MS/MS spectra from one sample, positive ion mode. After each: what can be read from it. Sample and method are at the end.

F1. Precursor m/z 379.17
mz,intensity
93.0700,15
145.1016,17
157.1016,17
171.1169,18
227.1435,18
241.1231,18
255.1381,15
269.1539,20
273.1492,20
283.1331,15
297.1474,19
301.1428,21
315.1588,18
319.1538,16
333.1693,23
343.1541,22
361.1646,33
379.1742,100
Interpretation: Fragments with one fitting formula: 171.1169 C13H15+, 157.1016 C12H13+, 145.1016 C11H13+, 93.0700 C7H9+. Retention 6.6 min.

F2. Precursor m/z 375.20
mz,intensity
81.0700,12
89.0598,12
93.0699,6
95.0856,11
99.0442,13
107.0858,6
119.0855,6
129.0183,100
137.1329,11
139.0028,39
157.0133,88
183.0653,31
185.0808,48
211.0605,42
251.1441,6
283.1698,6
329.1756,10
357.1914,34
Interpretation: Fragments with one fitting formula: 157.0133 C6H5O5+, 137.1329 C10H17+, 129.0183 C5H5O4+, 107.0858 C8H11+, 99.0442 C5H7O2+, 95.0856 C7H11+, 89.0598 C4H9O2+, 81.0700 C6H9+. Retention 6.7 min.

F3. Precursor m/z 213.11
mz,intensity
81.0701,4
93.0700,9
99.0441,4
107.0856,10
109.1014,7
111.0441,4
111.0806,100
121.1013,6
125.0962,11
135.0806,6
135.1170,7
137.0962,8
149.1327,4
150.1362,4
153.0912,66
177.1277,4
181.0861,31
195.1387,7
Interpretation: No confident match or formula. Retention 6.8 min.

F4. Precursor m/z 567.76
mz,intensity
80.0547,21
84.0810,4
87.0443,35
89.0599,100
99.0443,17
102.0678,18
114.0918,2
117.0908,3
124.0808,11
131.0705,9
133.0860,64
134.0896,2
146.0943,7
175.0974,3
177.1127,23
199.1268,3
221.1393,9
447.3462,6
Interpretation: Fragments with one fitting formula: 133.0860 C6H13O3+, 131.0705 C6H11O3+, 99.0443 C5H7O2+, 89.0599 C4H9O2+, 87.0443 C4H7O2+. Retention 7.2 min.

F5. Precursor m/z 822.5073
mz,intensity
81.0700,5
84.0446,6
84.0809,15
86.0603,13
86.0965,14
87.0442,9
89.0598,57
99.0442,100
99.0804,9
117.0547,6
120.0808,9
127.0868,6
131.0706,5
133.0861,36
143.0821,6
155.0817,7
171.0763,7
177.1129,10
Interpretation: Fragments with one fitting formula: 133.0861 C6H13O3+, 120.0808 C8H10N+, 99.0442 C5H7O2+, 89.0598 C4H9O2+, 87.0442 C4H7O2+, 86.0965 C5H12N+, 86.0603 C4H8NO+, 84.0809 C5H10N+. Retention 7.1 min.

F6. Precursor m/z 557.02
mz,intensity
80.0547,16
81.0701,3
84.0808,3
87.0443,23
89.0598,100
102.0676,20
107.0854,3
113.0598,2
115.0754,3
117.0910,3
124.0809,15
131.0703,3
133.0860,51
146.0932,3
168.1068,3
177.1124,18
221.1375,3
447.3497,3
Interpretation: Fragments with one fitting formula: 133.0860 C6H13O3+, 89.0598 C4H9O2+, 87.0443 C4H7O2+. Retention 7.4 min.

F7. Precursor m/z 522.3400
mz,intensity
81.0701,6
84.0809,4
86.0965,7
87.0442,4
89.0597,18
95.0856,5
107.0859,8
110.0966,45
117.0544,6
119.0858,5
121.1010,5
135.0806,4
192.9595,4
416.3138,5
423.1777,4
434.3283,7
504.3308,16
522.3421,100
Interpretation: Fragments with one fitting formula: 119.0858 C9H11+, 117.0544 C5H9O3+, 110.0966 C7H12N+, 107.0859 C8H11+, 95.0856 C7H11+, 89.0597 C4H9O2+, 86.0965 C5H12N+, 81.0701 C6H9+. Retention 6.9 min.

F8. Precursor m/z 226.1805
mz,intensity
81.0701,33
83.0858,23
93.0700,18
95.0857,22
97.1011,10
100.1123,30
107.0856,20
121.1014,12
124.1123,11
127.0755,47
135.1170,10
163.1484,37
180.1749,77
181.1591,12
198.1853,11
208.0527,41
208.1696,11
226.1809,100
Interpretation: Fragments with one fitting formula: 163.1484 C12H19+, 127.0755 C7H11O2+, 107.0856 C8H11+, 100.1123 C6H14N+, 95.0857 C7H11+, 93.0700 C7H9+, 83.0858 C6H11+, 81.0701 C6H9+. Retention 7.4 min.

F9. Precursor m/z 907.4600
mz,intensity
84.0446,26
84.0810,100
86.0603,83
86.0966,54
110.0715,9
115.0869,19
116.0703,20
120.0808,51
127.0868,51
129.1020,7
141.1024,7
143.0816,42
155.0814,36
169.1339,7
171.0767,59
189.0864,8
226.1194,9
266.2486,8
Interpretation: Fragments with one fitting formula: 171.0767 C7H11N2O3+, 155.0814 C7H11N2O2+, 143.0816 C6H11N2O2+, 127.0868 C6H11N2O+, 120.0808 C8H10N+, 86.0966 C5H12N+, 86.0603 C4H8NO+, 84.0810 C5H10N+. Retention 7.3 min.

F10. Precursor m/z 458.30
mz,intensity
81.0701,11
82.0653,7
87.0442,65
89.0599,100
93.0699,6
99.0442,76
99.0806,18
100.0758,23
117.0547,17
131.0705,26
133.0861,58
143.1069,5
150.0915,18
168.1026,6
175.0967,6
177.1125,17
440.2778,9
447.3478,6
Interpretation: Fragments with one fitting formula: 150.0915 C9H12NO+, 133.0861 C6H13O3+, 131.0705 C6H11O3+, 100.0758 C5H10NO+, 99.0806 C6H11O+, 99.0442 C5H7O2+, 89.0599 C4H9O2+, 87.0442 C4H7O2+. Retention 6.8 min.

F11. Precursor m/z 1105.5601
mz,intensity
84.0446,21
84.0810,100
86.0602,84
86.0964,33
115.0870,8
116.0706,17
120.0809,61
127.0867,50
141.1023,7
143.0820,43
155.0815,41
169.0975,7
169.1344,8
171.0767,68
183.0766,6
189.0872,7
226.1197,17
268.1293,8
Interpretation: Fragments with one fitting formula: 171.0767 C7H11N2O3+, 155.0815 C7H11N2O2+, 143.0820 C6H11N2O2+, 127.0867 C6H11N2O+, 120.0809 C8H10N+, 86.0964 C5H12N+, 86.0602 C4H8NO+, 84.0810 C5H10N+. Retention 6.9 min.

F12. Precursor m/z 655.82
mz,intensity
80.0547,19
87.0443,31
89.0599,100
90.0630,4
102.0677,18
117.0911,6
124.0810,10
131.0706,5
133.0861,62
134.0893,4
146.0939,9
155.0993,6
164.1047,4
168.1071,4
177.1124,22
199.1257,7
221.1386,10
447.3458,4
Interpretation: Fragments with one fitting formula: 133.0861 C6H13O3+, 131.0706 C6H11O3+, 117.0911 C6H13O2+, 89.0599 C4H9O2+, 87.0443 C4H7O2+. Retention 7.3 min.

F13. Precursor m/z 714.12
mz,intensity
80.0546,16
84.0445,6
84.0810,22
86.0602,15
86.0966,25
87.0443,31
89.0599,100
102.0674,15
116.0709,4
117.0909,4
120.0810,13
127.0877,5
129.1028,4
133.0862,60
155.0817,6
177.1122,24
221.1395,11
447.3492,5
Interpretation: Fragments with one fitting formula: 133.0862 C6H13O3+, 120.0810 C8H10N+, 89.0599 C4H9O2+, 87.0443 C4H7O2+, 86.0966 C5H12N+, 86.0602 C4H8NO+, 84.0810 C5H10N+, 84.0445 C4H6NO+. Retention 6.8 min.

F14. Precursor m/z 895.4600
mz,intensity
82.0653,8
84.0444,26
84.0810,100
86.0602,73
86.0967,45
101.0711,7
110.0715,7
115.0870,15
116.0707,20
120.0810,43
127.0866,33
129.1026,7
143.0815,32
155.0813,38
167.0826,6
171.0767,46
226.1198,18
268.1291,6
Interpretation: Fragments with one fitting formula: 171.0767 C7H11N2O3+, 155.0813 C7H11N2O2+, 143.0815 C6H11N2O2+, 127.0866 C6H11N2O+, 120.0810 C8H10N+, 86.0967 C5H12N+, 86.0602 C4H8NO+, 84.0810 C5H10N+. Retention 7.3 min.

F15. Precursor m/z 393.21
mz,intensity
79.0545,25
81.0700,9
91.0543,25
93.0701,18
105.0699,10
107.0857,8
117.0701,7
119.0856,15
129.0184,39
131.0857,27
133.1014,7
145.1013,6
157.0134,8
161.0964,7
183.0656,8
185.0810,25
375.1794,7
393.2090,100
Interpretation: Fragments with one fitting formula: 131.0857 C10H11+, 129.0184 C5H5O4+, 119.0856 C9H11+, 105.0699 C8H9+, 93.0701 C7H9+, 91.0543 C7H7+, 81.0700 C6H9+, 79.0545 C6H7+. Retention 6.7 min.

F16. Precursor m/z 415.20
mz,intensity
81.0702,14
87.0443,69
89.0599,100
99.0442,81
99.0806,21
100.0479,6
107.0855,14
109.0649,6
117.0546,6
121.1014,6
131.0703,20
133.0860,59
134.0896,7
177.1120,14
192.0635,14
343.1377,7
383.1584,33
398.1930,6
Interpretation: Fragments with one fitting formula: 133.0860 C6H13O3+, 131.0703 C6H11O3+, 107.0855 C8H11+, 99.0806 C6H11O+, 99.0442 C5H7O2+, 89.0599 C4H9O2+, 87.0443 C4H7O2+, 81.0702 C6H9+. Retention 6.7 min.

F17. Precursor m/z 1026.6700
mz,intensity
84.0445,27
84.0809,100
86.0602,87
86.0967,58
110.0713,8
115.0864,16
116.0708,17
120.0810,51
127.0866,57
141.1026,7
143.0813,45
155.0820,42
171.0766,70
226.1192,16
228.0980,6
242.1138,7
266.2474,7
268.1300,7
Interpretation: Fragments with one fitting formula: 171.0766 C7H11N2O3+, 155.0820 C7H11N2O2+, 143.0813 C6H11N2O2+, 127.0866 C6H11N2O+, 120.0810 C8H10N+, 86.0967 C5H12N+, 86.0602 C4H8NO+, 84.0809 C5H10N+. Retention 6.9 min.

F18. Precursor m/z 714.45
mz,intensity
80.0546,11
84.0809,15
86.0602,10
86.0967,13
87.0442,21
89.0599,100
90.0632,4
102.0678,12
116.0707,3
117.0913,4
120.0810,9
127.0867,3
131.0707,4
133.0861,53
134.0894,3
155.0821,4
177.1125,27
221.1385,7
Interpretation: Fragments with one fitting formula: 133.0861 C6H13O3+, 120.0810 C8H10N+, 89.0599 C4H9O2+, 87.0442 C4H7O2+, 86.0967 C5H12N+, 86.0602 C4H8NO+, 84.0809 C5H10N+. Retention 6.8 min.

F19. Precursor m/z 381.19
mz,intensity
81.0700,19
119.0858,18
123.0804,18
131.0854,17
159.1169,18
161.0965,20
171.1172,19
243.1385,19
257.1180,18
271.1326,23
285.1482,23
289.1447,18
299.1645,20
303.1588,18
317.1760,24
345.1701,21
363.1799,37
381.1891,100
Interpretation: Fragments with one fitting formula: 171.1172 C13H15+, 159.1169 C12H15+, 131.0854 C10H11+, 123.0804 C8H11O+, 119.0858 C9H11+, 81.0700 C6H9+. Retention 6.8 min.

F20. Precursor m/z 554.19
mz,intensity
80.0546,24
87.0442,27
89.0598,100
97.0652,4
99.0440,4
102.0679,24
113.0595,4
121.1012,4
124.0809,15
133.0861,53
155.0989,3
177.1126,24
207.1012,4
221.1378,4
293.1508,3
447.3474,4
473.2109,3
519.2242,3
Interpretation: Fragments with one fitting formula: 133.0861 C6H13O3+, 89.0598 C4H9O2+, 87.0442 C4H7O2+. Retention 7.4 min.

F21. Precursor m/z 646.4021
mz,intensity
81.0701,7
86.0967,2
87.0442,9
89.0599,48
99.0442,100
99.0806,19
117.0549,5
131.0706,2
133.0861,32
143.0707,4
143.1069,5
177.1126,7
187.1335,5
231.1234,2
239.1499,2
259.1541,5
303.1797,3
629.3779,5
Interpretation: Fragments with one fitting formula: 133.0861 C6H13O3+, 99.0806 C6H11O+, 99.0442 C5H7O2+, 89.0599 C4H9O2+, 87.0442 C4H7O2+, 81.0701 C6H9+. Retention 6.7 min.

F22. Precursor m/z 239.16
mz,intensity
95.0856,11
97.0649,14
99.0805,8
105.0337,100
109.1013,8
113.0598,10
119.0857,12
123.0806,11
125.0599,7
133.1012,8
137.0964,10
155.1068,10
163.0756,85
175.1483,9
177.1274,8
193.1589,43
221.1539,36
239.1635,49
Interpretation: Fragments with one fitting formula: 99.0805 C6H11O+. Retention 7.1 min.

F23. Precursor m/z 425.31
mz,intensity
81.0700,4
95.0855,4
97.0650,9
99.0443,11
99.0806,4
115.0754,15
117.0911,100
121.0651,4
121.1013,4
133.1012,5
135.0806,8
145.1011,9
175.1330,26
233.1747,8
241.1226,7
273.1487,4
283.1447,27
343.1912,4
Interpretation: Fragments with one fitting formula: 145.1011 C11H13+, 135.0806 C9H11O+, 117.0911 C6H13O2+, 115.0754 C6H11O2+, 99.0443 C5H7O2+, 97.0650 C6H9O+. Retention 7.0 min.

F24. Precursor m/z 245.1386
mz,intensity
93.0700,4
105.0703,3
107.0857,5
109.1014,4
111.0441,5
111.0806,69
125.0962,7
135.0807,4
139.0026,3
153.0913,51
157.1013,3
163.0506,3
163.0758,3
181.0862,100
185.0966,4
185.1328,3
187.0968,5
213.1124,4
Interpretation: Fragments with one fitting formula: 153.0913 C9H13O2+, 125.0962 C8H13O+, 111.0806 C7H11O+, 107.0857 C8H11+. Retention 6.7 min.

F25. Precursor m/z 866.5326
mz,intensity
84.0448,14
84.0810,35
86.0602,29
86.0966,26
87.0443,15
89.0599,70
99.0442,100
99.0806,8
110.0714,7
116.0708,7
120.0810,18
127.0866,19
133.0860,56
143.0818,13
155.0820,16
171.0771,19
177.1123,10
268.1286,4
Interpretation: Fragments with one fitting formula: 171.0771 C7H11N2O3+, 133.0860 C6H13O3+, 127.0866 C6H11N2O+, 99.0442 C5H7O2+, 89.0599 C4H9O2+, 86.0966 C5H12N+, 86.0602 C4H8NO+, 84.0810 C5H10N+. Retention 7.2 min.

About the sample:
Source given for the study: environmental samples
Instrument: Q Exactive
This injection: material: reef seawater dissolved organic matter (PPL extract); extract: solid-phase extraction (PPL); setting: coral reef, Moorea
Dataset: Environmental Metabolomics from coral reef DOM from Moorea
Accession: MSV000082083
